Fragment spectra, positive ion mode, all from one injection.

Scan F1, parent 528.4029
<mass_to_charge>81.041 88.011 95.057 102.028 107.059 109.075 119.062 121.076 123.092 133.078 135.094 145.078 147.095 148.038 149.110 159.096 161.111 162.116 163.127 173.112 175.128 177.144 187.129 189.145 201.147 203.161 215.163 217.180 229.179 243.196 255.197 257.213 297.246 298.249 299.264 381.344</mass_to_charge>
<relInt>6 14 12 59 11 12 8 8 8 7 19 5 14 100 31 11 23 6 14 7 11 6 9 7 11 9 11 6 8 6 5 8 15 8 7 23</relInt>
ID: Low-mass fragments fit 123.092 C7H11N2+, 121.076 C7H9N2+, 109.075 C6H9N2+. Retention time: 7.0 min.

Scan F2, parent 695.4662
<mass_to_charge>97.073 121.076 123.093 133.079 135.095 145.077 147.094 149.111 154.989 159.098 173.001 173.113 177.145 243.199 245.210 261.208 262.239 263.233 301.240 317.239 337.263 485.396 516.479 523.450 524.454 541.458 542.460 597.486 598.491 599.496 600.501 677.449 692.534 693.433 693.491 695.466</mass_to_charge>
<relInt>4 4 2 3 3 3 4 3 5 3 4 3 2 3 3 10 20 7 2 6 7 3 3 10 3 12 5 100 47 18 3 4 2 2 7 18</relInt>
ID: Likely the lipid PA 34:2 (C37H69O8P, [M+Na]+). This scan alone may not settle the call. Retention time: 7.0 min.
Assigned peaks: m/z 154.989 C6H4O3P+ | m/z 263.233 C16H32NaO+ | m/z 541.458 C34H62NaO3+ | m/z 597.486 C37H66NaO4+ (loss of H3PO4) | m/z 677.449 C37H67NaO7P+ (loss of H2O) | m/z 695.466 C37H69NaO8P+ (precursor)

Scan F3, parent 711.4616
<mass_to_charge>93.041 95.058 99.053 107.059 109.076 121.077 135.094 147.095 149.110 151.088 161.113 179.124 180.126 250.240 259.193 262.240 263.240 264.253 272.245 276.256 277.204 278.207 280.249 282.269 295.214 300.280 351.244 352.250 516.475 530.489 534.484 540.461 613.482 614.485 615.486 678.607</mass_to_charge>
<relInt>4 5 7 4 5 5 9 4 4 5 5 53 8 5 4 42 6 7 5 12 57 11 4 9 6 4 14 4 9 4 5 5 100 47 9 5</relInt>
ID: Neutral losses: H3PO4 to 613.482. Low-mass fragments fit 109.076 C6H9N2+. Retention time: 7.1 min.

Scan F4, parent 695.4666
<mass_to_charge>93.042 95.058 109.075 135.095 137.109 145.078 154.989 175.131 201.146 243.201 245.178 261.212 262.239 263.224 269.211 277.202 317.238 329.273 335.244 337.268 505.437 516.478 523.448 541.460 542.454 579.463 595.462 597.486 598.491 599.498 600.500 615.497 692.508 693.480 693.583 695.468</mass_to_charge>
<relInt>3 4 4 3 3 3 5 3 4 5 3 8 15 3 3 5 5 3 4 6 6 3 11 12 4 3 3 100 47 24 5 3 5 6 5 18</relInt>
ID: Best ion formula, uncertain: C39H68O8P+. Retention time: 7.1 min.
Assigned peaks: m/z 154.989 C6H4O3P+ | m/z 277.202 C14H29O5+ | m/z 505.437 C29H62O4P+ | m/z 541.460 C36H61O3+ | m/z 597.486 C39H65O4+ (loss of H3PO4) | m/z 695.468 C39H68O8P+ (precursor)

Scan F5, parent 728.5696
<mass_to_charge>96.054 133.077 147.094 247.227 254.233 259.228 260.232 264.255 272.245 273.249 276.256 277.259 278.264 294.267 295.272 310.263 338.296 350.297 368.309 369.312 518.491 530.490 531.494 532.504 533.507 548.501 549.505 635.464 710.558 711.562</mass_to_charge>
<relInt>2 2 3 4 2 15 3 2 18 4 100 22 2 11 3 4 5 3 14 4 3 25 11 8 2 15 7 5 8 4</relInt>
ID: Best ion formula, uncertain: C41H78NO9+. This scan alone may not settle the call. Some main peaks are unassigned, so the spectrum may be mixed. Retention time: 7.1 min.

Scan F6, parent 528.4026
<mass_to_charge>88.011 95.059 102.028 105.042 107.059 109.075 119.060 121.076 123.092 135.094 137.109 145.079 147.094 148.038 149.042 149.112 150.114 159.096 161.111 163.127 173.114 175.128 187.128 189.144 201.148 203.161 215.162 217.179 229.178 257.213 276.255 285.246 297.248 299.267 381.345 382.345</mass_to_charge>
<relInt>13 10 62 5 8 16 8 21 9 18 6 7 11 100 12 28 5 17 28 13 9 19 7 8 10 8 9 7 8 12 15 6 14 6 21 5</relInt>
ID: Low-mass fragments fit 123.092 C7H11N2+, 121.076 C7H9N2+, 119.060 C7H7N2+. Retention time: 7.1 min.

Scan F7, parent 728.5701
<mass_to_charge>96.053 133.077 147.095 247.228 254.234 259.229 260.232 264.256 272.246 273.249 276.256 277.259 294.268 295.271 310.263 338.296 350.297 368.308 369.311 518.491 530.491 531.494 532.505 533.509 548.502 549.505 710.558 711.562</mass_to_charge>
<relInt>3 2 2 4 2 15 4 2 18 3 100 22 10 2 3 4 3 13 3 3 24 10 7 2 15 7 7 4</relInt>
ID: Best ion formula, uncertain: C41H78NO9+. This scan alone may not settle the call. Some main peaks are unassigned, so the spectrum may be mixed. Retention time: 7.1 min.

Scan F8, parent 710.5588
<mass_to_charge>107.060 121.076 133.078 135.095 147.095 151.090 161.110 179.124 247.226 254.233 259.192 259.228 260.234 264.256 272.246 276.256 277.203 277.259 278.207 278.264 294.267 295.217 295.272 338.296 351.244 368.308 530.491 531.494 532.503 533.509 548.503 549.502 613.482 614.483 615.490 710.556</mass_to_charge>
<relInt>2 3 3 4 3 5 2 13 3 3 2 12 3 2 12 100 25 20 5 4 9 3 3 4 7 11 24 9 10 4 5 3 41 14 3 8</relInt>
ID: Best ion formula, uncertain: C41H76NO8+. This scan alone may not settle the call. Some main peaks are unassigned, so the spectrum may be mixed. Retention time: 7.1 min.

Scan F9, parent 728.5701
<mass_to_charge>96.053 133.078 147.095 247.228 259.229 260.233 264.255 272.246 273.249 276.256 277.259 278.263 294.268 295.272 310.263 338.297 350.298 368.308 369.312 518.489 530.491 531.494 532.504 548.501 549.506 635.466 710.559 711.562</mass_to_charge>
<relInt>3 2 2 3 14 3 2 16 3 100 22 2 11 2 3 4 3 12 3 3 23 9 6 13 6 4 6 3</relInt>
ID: Best ion formula, uncertain: C41H78NO9+. This scan alone may not settle the call. Some main peaks are unassigned, so the spectrum may be mixed. Retention time: 7.1 min.

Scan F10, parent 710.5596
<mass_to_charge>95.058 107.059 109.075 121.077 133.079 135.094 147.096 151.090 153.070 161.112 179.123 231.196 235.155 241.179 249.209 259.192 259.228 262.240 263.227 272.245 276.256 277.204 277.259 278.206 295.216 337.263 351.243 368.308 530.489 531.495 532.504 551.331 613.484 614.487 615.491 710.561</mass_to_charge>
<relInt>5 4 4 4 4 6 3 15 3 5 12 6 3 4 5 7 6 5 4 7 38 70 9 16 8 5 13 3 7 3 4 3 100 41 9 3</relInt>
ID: Likely the lipid HexCer 35:3;O2 (C41H75NO8, [M+H]+). This scan alone may not settle the call. Retention time: 7.1 min.
Assigned peaks: m/z 231.196 C13H27O3+ | m/z 259.228 C15H31O3+ | m/z 277.204 C17H27NO2+• | m/z 613.484 C39H65O5+ (loss of C2H11NO3) | m/z 710.561 C41H76NO8+ (precursor)

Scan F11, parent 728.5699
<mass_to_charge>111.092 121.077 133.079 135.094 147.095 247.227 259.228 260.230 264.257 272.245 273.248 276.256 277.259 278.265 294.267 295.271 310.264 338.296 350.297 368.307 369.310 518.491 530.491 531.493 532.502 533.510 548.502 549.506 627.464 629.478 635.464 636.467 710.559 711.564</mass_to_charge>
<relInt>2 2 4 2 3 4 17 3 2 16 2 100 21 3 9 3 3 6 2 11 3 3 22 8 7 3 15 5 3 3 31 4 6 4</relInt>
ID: Best ion formula, uncertain: C41H78NO9+. This scan alone may not settle the call. Retention time: 7.2 min.

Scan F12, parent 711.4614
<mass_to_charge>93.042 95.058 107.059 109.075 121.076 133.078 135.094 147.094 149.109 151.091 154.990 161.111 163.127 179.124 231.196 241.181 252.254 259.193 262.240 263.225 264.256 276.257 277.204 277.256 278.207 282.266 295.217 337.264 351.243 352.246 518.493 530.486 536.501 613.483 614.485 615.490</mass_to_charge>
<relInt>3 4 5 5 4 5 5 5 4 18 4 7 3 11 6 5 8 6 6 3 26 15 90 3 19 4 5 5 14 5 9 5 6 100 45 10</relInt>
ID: Neutral losses: H3PO4 to 613.483. Low-mass fragments fit 109.075 C6H9N2+. Retention time: 7.2 min.

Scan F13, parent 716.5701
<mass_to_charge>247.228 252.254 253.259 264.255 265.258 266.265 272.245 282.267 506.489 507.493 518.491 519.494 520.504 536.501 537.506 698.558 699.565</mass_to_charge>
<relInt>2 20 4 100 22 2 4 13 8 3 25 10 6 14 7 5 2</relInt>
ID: Best ion formula, uncertain: C40H78NO9+. This scan alone may not settle the call. Some main peaks are unassigned, so the spectrum may be mixed. Retention time: 7.2 min.

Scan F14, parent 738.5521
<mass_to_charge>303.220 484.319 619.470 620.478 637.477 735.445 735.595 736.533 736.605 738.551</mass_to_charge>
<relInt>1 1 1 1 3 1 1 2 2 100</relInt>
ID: Likely the lipid HexCer 34:1;O3 (C40H77NO9, [M+Na]+). Another ion of the same compound would help confirm this. Retention time: 7.2 min.
Assigned peaks: m/z 303.220 C19H29NO2+• | m/z 738.551 C40H77NNaO9+ (precursor)

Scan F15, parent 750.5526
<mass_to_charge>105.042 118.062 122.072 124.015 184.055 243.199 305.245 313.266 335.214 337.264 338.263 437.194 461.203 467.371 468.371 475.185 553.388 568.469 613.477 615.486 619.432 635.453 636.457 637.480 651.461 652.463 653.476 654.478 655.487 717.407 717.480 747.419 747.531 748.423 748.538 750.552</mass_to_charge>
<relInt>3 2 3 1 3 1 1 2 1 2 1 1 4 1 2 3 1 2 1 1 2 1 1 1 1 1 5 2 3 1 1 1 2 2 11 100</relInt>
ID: Best ion formula, uncertain: C41H77NNaO9+. This scan alone may not settle the call. Retention time: 7.2 min.

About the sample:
Species named by the depositors: Several mushrooms species
Mass spectrometer: impact HD
Material: mushroom fruiting body tissue
Setting: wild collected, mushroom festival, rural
Extract: methanol
Study: Mount Pisgah Mushrooms 2019 Samples
Keywords: Mushrooms, Mount Pisgah
MassIVE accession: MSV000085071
